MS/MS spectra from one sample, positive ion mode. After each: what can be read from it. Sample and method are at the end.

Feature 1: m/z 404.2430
strong (>30%): 404.243 [C23H34NO5+ precursor] 402.264 372.217 [C22H30NO4+]
medium (5-30%): 402.229 387.217 [C23H31O5+] 373.220 371.240 370.238 248.091 [C13H14NO4+] 246.113 [C14H16NO3+] 236.093 [C12H14NO4+] 216.065 [C12H10NO3+] 210.076 [C10H12NO4+] 182.080 [C9H12NO3+] 182.043 [C8H8NO4+] 180.065 [C9H10NO3+] 177.164 160.076 [C10H10NO+] 137.132 123.117 [C9H15+] 121.101 [C9H13+] 119.085 [C9H11+] 109.101 [C8H13+] 107.085 [C8H11+] 95.086 [C7H11+] 81.070 [C6H9+]
Annotation: Tentative composition C23H34NO5+. RT 512 s.

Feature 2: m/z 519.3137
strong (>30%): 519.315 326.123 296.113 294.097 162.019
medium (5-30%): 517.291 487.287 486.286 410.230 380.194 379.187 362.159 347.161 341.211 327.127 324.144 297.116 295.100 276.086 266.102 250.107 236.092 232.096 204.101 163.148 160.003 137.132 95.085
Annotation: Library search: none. No confident formula. Small ions: 163.148 C12H19+, 95.085 C7H11+. RT 486 s.

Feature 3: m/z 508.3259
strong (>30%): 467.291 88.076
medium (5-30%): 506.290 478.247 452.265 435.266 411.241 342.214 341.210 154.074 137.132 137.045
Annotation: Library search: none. No confident formula. Small ions: 88.076 C4H10NO+. RT 503 s.

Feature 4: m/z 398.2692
strong (>30%): 398.269 [C25H36NO3+ precursor]
medium (5-30%): 206.081 [C11H12NO3+] 189.055 [C11H9O3+] 177.163 137.132 121.101 [C9H13+] 95.086 [C7H11+]
weak (<5%): 109.101 [C8H13+]
Annotation: Tentative composition C25H36NO3+. RT 489 s.
Possible structures for C25H35NO3 [M+H]+ (probability): CC(C)=CCCC(C)=CCCC1(C)CC(=O)c2c(O)cc(N3CCCC3)cc2O1 0.14; none of these 0.86

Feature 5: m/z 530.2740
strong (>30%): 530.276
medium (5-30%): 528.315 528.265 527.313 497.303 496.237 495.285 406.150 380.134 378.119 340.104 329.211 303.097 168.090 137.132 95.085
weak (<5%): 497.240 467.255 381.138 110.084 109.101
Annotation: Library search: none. No confident formula. Small ions: 109.101 C8H13+. RT 520 s.

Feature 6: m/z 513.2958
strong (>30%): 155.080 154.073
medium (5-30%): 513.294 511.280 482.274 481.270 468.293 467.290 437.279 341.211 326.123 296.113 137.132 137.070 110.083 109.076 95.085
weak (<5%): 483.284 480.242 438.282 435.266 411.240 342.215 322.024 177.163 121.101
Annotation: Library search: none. Tentative formulas, best first: C29H41N2O6+, score 0.65. Assuming C29H41N2O6+: main product ions: 481.270 C28H37N2O5+, 467.290 C28H39N2O4+, 437.279 C27H37N2O3+, 435.266 C27H35N2O3+, 411.240 C28H31N2O+, 341.211 C22H29O3+, 296.113 C14H18NO6+, 155.080 C7H11N2O2+, 137.070 C7H9N2O+, 121.101 C9H13+, 109.076 C6H9N2+, 95.085 C7H11+. Losses from the precursor: CH4O to 481.270, CH2O2 to 467.290. RT 502 s.

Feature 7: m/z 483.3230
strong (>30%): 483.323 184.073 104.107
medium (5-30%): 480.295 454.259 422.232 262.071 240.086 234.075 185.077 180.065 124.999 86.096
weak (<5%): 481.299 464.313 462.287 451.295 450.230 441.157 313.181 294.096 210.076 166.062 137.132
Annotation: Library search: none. No confident formula. Small ions: 104.107 C5H14NO+, 86.096 C5H12N+. Possible markers: 104.107 (choline). RT 534 s.

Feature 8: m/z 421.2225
strong (>30%): 342.215 341.210 [C22H29O3+]
medium (5-30%): 421.222 [C23H33O7+ precursor] 419.296 418.293 388.249 387.272 386.269 385.201 [C23H29O5+] 343.218 297.098 [C14H17O7+] 279.086 [C14H15O6+] 261.076 [C14H13O5+] 259.133 [C16H19O3+] 229.050 [C13H9O4+] 217.086 [C13H13O3+] 203.070 [C12H11O3+] 201.054 [C12H9O3+] 198.076 189.054 [C11H9O3+] 180.066 177.163 137.132 119.085 [C9H11+] 109.101 [C8H13+] 107.085 [C8H11+] 95.085 [C7H11+] 81.070 [C6H9+]
Annotation: Tentative composition C23H33O7+. RT 484 s.

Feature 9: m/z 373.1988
strong (>30%): 373.199 [C20H30NaO5+ precursor]
medium (5-30%): 371.233 361.200 358.201 343.192 341.174 [C19H26NaO4+] 326.175 191.179 [C14H23+] 179.045 177.163 163.148 [C12H19+] 137.132 121.101 [C9H13+] 109.101 [C8H13+] 95.085 [C7H11+]
weak (<5%): 342.205 202.049 189.164 [C14H21+] 182.081 135.116 [C10H15+] 133.101 [C10H13+] 123.117 [C9H15+] 119.085 [C9H11+] 107.086 [C8H11+] 105.070 [C8H9+] 81.070 [C6H9+]
Annotation: Likely formula C20H30O5 ([M+Na]+, ion C20H30NaO5+). RT 515 s.

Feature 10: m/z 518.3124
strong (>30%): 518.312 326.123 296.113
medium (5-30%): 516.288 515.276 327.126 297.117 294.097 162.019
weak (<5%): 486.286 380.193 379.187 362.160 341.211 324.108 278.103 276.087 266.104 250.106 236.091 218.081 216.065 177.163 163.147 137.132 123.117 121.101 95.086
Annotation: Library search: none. No confident formula. Losses from the precursor: CH4O to 486.286. Small ions: 163.147 C12H19+, 123.117 C9H15+, 121.101 C9H13+, 95.086 C7H11+. RT 496 s.

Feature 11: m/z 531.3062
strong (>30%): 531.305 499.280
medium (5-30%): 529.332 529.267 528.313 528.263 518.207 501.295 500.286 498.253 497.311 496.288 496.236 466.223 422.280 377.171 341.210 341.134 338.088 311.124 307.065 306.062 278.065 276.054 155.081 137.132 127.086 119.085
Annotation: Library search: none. No confident formula. Losses from the precursor: CH2O to 501.295, CH4O to 499.280. Small ions: 119.085 C9H11+. RT 486 s.

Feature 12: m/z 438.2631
strong (>30%): 438.263 [C25H37NNaO4+ precursor] 288.123 [C16H18NO4+] 248.092 [C13H14NO4+]
medium (5-30%): 404.206 314.138 302.138 [C17H20NO4+] 289.126 286.107 272.091 249.095 244.045 198.039 177.163 137.132 128.034 [C5H6NO3+] 109.100 [C8H13+] 95.086 [C7H11+] 81.070 [C6H9+]
weak (<5%): 354.169 [C19H25NNaO4+] 315.140 287.110 280.081 262.107 [C14H16NO4+] 230.044 163.038 [C9H7O3+] 123.117 [C9H15+] 121.101 [C9H13+] 107.085 [C8H11+]
Annotation: Likely formula C25H37NO4 ([M+Na]+, ion C25H37NNaO4+). Another ion of the same compound would help confirm this. RT 527 s.

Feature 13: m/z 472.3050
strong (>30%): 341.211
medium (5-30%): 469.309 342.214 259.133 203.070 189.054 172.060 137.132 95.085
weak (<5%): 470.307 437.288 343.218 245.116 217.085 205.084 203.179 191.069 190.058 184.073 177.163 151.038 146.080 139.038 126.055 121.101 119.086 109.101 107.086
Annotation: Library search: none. No confident formula. Small ions: 95.085 C7H11+. RT 516 s.

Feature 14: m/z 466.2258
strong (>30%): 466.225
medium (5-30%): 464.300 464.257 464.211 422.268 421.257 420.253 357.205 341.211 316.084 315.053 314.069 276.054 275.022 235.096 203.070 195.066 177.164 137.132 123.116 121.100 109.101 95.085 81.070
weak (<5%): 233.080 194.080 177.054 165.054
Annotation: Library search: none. No confident formula. Small ions: 123.116 C9H15+, 109.101 C8H13+, 95.085 C7H11+, 81.070 C6H9+. RT 496 s.

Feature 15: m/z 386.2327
strong (>30%): 386.233 [C23H32NO4+ precursor]
medium (5-30%): 358.203 [C21H28NO4+] 356.223 [C22H30NO3+] 341.211 [C22H29O3+] 328.227 [C21H30NO2+] 230.082 [C13H12NO3+] 216.065 [C12H10NO3+] 201.054 [C12H9O3+] 189.054 [C11H9O3+] 187.075 [C12H11O2+] 163.038 [C9H7O3+] 137.132 109.101 [C8H13+] 95.086 [C7H11+]
weak (<5%): 234.076 [C12H12NO4+] 204.102 [C12H14NO2+] 188.072 177.164 138.055 [C7H8NO2+] 107.086 [C8H11+] 81.070 [C6H9+]
Annotation: Likely formula C23H31NO4 ([M+H]+, ion C23H32NO4+). RT 496 s.
Possible structures for C23H31NO4 [M+H]+ (probability): Stachybotrin B, CC(C)=CCCC(C)=CCCC1(C)Oc2c(c(O)cc3c2CNC3=O)CC1O 0.35; CC(C)=CCCC(C)=CCCC(C)(O)C1Cc2c(O)cc3c(c2O1)CNC3=O 0.05; none of these 0.60

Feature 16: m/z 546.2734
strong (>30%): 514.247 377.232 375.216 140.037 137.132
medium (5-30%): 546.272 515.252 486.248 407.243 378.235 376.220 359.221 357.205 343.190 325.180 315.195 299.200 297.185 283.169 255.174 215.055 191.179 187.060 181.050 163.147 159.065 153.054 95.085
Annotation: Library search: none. Tentative formulas, best first: C30H41KN3O4+, score 0.53. The first would be C30H41N3O4 as [M+K]+. Assuming C30H41KN3O4+: assigned ions: 514.247 C29H37KN3O3+, 486.248 C28H37KN3O2+, 407.243 C24H36KN2O+, 377.232 C23H34KN2+, 359.221 C22H31O4+, 357.205 C22H29O4+, 343.190 C21H27O4+, 325.180 C21H25O3+, 315.195 C20H27O3+, 299.200 C20H27O2+, 297.185 C20H25O2+, 283.169 C19H23O2+, 255.174 C18H23O+, 191.179 C14H23+, 181.050 C9H9O4+, 163.147 C12H19+, 159.065 C7H11O4+, 153.054 C8H9O3+, 95.085 C7H11+. Losses from the precursor: CH4O to 514.247. RT 492 s.

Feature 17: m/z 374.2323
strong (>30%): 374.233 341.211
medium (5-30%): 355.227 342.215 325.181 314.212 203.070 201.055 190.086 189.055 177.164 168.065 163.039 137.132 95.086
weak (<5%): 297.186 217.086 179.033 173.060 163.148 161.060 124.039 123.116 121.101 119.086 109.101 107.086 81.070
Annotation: Composition C22H32NO4+; not identified further. RT 482 s.

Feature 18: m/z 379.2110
strong (>30%): 379.211 [C21H31O6+ precursor]
medium (5-30%): 377.197 361.199 [C21H29O5+] 333.206 [C20H29O4+] 181.050 [C9H9O4+] 177.164 149.059 [C9H9O2+] 137.132 121.101 [C9H13+] 109.101 [C8H13+] 95.086 [C7H11+]
weak (<5%): 359.182 133.101 [C10H13+] 123.116 [C9H15+] 107.085 [C8H11+] 81.070 [C6H9+]
Annotation: Tentative composition C21H31O6+. RT 517 s.

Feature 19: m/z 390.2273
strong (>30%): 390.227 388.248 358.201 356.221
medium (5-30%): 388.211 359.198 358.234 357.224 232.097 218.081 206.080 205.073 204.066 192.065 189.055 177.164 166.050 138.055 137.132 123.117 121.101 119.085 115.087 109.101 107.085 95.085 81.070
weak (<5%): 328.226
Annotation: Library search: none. No confident formula. Losses from the precursor: CH4O to 358.201. Small ions: 138.055 C7H8NO2+, 123.117 C9H15+, 121.101 C9H13+, 119.085 C9H11+, 115.087 C5H11N2O+, 109.101 C8H13+, 107.085 C8H11+, 95.085 C7H11+, 81.070 C6H9+. RT 500 s.

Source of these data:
Source: Ircinia (sponge)
Extract: dichloromethane-methanol (1:1)
Setting: Solomon Islands
Method: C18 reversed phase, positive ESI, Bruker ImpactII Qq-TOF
Material: frozen sponge tissue
Title: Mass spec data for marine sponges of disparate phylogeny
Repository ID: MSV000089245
